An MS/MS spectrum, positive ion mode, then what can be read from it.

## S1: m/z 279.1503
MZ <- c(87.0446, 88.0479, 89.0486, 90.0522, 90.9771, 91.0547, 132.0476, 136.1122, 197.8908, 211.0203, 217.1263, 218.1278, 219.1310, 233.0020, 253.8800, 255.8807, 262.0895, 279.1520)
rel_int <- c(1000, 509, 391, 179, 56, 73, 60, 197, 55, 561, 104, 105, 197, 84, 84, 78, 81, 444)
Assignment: Unknown. Eluted at 77 s.

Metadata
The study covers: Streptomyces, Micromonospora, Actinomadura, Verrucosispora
Mass spectrometer: Q Exactive
Preparation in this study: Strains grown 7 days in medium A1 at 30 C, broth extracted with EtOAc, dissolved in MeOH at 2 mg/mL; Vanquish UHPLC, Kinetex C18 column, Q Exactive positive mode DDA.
Study design: Marine actinomycete strains isolated from sediments were cultured under identical conditions and their ethyl acetate crude extracts profiled by untargeted LC-MS/MS. The study compares metabolite profiles across strains and genera to assess the influence of taxonomy.
Method: Q Exactive, C18, positive mode
Material: bacterial culture crude extract
Strain: PTE-005
Medium: medium A1
Extract: ethyl acetate
Time: 7 days
Dataset: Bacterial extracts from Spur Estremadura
